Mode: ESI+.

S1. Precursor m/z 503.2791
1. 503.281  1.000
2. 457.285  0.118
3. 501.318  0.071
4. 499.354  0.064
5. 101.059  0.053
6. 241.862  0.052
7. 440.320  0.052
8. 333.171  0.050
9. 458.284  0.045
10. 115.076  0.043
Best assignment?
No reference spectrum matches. No confident formula. By mass alone: 115.076 C6H11O2+. RT 561 s.

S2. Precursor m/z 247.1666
1. 124.087  1.000 (C6H10N3+)
2. 247.163  0.196
3. 229.039  0.102
4. 165.113  0.091 (C8H13N4+ loss of C4H6N2)
5. 202.213  0.075
6. 165.094  0.064
7. 149.084  0.061
8. 147.052  0.055
9. 107.959  0.050
Identity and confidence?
Tentative composition C12H19N6+. A better scan would help confirm this. RT 562 s.

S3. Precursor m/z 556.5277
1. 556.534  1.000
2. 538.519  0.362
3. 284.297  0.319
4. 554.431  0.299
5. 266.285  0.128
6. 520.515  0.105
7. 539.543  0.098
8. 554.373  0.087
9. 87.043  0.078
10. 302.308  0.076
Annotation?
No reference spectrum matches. No confident formula. By mass alone: 87.043 C4H7O2+. RT 565 s.

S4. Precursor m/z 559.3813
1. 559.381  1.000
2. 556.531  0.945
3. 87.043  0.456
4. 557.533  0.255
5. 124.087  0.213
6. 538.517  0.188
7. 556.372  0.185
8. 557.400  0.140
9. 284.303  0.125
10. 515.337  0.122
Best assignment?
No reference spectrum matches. No confident formula. By mass alone: 87.043 C4H7O2+. RT 567 s.

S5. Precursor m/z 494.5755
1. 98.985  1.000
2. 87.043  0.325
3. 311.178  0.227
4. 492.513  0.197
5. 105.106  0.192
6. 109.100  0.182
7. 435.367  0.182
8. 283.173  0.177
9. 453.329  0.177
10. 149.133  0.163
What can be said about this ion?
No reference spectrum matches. No confident formula. By mass alone: 149.133 C11H17+, 87.043 C4H7O2+. RT 571 s.

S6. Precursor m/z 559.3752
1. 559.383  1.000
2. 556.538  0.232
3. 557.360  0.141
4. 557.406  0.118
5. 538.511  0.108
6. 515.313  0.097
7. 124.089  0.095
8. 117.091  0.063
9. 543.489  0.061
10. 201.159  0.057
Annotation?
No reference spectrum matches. No confident formula. RT 572 s.

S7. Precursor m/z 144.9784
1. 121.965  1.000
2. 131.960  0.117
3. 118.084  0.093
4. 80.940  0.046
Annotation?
Reads as inorganic or metal-containing ion. A better scan would help confirm this. RT 575 s.

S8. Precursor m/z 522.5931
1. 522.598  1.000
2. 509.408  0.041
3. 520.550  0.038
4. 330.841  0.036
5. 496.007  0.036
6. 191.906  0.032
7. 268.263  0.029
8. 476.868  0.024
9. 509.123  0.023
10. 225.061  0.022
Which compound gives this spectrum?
Tentative composition C36H76N+. A better scan would help confirm this. RT 580 s.

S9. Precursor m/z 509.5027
1. 509.505  1.000 (C32H65N2O2+ (precursor))
2. 282.280  0.657 (C18H36NO+)
3. 254.247  0.204 (C16H32NO+)
4. 281.298  0.190
5. 271.275  0.188 (C16H35N2O+)
6. 256.264  0.139 (C16H34NO+)
7. 253.265  0.109
8. 157.123  0.095
9. 255.259  0.088
10. 299.303  0.086
Which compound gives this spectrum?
[M+H]+ of C32H64N2O2; a weak lead is N-[2-(tetradecanoylamino)ethyl]hexadecanamide, CCCCCCCCCCCCCCCC(=O)NCCNC(=O)CCCCCCCCCCCCC or something close to it. A better scan would help confirm this. RT 581 s.
Possible structures for C32H64N2O2 [M+H]+ (probability): N-[2-(tetradecanoylamino)ethyl]hexadecanamide, CCCCCCCCCCCCCCCC(=O)NCCNC(=O)CCCCCCCCCCCCC (59%) | other (41%)

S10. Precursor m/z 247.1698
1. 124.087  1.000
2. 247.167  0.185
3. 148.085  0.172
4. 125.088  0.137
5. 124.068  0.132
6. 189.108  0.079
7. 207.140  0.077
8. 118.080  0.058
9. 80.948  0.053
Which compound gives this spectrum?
Tentative composition C16H23O2+. A better scan would help confirm this. Much of the strong signal is not assigned to this ion. RT 581 s.

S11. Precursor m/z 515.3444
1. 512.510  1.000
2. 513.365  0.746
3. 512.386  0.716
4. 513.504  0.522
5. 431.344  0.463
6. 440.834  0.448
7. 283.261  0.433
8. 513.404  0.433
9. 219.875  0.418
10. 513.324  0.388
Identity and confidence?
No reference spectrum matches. No confident formula. RT 585 s.

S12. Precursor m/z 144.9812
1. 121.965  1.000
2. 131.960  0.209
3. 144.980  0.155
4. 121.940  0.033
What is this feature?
Tentative composition C2H7ClO3P+. Much of the strong signal is not assigned to this ion. RT 589 s.

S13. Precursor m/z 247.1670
1. 124.086  1.000 (C6H10N3+)
2. 247.166  0.138 (C12H19N6+ (precursor))
3. 80.951  0.041
4. 125.085  0.038
5. 206.142  0.038
What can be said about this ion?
Tentative composition C12H19N6+. RT 590 s.

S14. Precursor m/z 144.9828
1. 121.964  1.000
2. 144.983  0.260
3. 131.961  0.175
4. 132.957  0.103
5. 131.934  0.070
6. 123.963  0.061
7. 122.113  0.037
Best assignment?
Reads as inorganic or metal-containing ion. RT 593 s.

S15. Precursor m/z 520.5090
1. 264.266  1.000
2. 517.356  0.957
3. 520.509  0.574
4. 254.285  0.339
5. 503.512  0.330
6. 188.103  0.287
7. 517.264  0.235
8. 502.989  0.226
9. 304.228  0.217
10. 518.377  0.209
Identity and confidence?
Tentative composition C34H66NO2+. Much of the strong signal is not assigned to this ion. RT 594 s.

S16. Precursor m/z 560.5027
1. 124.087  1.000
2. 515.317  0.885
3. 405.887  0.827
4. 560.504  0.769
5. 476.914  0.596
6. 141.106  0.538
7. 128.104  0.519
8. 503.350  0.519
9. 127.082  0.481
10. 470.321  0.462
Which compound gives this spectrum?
Composition C36H66NO3+; not identified further. A better scan would help confirm this. RT 594 s.

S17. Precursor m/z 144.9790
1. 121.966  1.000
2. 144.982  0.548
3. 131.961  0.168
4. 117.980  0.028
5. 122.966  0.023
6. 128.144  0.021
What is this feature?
Reads as inorganic or metal-containing ion. RT 601 s.

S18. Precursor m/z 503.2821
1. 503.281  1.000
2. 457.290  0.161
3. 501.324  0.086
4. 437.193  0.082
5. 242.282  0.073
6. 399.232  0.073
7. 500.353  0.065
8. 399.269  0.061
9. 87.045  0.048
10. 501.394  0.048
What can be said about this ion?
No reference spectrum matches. No confident formula. By mass alone: 87.045 C4H7O2+. RT 604 s.

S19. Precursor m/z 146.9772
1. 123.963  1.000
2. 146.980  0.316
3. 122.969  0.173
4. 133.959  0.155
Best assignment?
Reads as inorganic or metal-containing ion. RT 607 s.

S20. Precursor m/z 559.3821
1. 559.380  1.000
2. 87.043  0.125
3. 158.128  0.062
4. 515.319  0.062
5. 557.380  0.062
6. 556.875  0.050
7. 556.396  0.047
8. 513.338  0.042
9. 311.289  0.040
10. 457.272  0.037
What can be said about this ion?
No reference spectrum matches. No confident formula. Neutral losses: C2H6O to 513.338. By mass alone: 158.128 C7H16N3O+. RT 613 s.

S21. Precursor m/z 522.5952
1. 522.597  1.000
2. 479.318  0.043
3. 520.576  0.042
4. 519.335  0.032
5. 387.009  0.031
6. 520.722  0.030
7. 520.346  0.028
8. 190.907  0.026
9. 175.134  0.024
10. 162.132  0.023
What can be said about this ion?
Tentative composition C36H76N+. A better scan would help confirm this. RT 614 s.

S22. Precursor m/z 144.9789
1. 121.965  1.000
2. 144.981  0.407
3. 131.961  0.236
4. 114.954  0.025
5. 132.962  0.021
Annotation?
Reads as inorganic or metal-containing ion. RT 622 s.

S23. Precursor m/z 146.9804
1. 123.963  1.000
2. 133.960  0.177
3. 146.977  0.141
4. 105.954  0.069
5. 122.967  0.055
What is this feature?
Reads as inorganic or metal-containing ion. RT 623 s.

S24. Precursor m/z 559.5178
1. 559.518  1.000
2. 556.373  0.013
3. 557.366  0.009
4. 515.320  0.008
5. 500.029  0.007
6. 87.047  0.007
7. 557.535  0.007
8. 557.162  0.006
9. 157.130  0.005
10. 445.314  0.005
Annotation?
Tentative composition C34H68N2NaO2+. Another ion of the same compound would help confirm this. RT 626 s.

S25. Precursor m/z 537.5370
1. 282.279  1.000 (C18H36NO+)
2. 537.538  0.573 (C34H69N2O2+ (precursor))
3. 283.281  0.267
4. 281.295  0.237 (C18H37N2+)
5. 299.306  0.126 (C18H39N2O+)
6. 300.311  0.047
7. 310.304  0.036
8. 284.286  0.027
Which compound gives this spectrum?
[M+H]+ of C34H68N2O2; a weak lead is N-[2-(hexadecanoylamino)ethyl]hexadecanamide, CCCCCCCCCCCCCCCC(=O)NCCNC(=O)CCCCCCCCCCCCCCC or something close to it. Likely class: Fatty Acyls. RT 626 s.
Possible structures for C34H68N2O2 [M+H]+ (probability): N-[2-(hexadecanoylamino)ethyl]hexadecanamide, CCCCCCCCCCCCCCCC(=O)NCCNC(=O)CCCCCCCCCCCCCCC (68%) | other (32%)

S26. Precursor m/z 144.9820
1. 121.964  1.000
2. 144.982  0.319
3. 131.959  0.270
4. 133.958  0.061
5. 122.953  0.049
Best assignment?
Tentative composition C5H2N2NaS+. A better scan would help confirm this. Much of the strong signal is not assigned to this ion. RT 626 s.

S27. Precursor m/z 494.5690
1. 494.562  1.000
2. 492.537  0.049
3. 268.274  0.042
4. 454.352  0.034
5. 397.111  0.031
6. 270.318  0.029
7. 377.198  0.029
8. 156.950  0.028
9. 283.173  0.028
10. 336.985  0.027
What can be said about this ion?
Tentative composition C34H72N+. A better scan would help confirm this. RT 630 s.

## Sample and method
Source: Homo sapiens
Instrument: maXis
Study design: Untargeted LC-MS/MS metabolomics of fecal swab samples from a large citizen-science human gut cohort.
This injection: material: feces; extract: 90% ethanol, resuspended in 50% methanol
Study: AmericanGut3K dataset
Tags: Fecal
